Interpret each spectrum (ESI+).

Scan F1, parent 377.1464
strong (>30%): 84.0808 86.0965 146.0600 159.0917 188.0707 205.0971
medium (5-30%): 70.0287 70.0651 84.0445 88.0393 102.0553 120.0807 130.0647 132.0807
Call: [M+H]+ of C17H20N4O6; probably NC(CC(=O)O)C(=O)NCC(=O)NC(Cc1c[nH]c2ccccc12)C(=O)O or a near isomer. Estimated probability 0.71. RT = 207 s.
Ranked candidates for C17H20N4O6 [M+H]+: NC(CC(=O)O)C(=O)NCC(=O)NC(Cc1c[nH]c2ccccc12)C(=O)O: 71%; not listed: 29%
Fragment ions: 205.0971: C11H13N2O2+ (loss of C6H8N2O4); 188.0707: C11H10NO2+ (loss of C6H11N3O4); 159.0917: C10H11N2+; 146.0600: C9H8NO+; 132.0807: C9H10N+; 130.0647: C9H8N+; 120.0807: C8H10N+; 102.0553: C4H8NO2+; 88.0393: C3H6NO2+; 86.0965: C5H12N+; 84.0808: C5H10N+; 84.0445: C4H6NO+; 70.0651: C4H8N+; 70.0287: C3H4NO+

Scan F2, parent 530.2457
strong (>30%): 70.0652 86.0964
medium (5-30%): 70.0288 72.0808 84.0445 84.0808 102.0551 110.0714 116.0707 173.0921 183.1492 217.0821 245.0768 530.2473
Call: C22H36N5O10+; most likely C22H35N5O10 as [M+H]+. No structure assigned. Estimated probability 0.80. RT = 206 s.
Fragment ions: 530.2473: precursor; 245.0768: C9H13N2O6+; 217.0821: C8H13N2O5+; 183.1492: C10H19N2O+; 173.0921: C7H13N2O3+; 116.0707: C5H10NO2+; 110.0714: C5H8N3+; 102.0551: C4H8NO2+; 86.0964: C5H12N+; 84.0808: C5H10N+; 84.0445: C4H6NO+; 72.0808: C4H10N+; 70.0652: C4H8N+; 70.0288: C3H4NO+

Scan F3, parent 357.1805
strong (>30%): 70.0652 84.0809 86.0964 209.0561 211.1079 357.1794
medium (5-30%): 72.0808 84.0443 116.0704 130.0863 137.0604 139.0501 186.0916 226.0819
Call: Tentative composition C20H25N2O4+. This scan alone may not settle the call. Estimated probability 0.70. RT = 205 s.
Fragment ions: 357.1794: precursor; 211.1079: C10H15N2O3+ (loss of C10H10O); 209.0561: C9H9N2O4+ (loss of C11H16); 186.0916: C12H12NO+ (loss of C8H13NO3); 139.0501: C6H7N2O2+; 137.0604: C8H9O2+; 130.0863: C6H12NO2+; 116.0704: C5H10NO2+; 86.0964: C5H12N+; 84.0809: C5H10N+; 84.0443: C4H6NO+; 72.0808: C4H10N+; 70.0652: C4H8N+

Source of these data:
Source: Mus musculus
Mass spectrometer: Q Exactive
Strain: C57BL/6J
Method: Q Exactive
Material: feces
Dataset: Hyperglycemic Gut Antibiotic Resilience
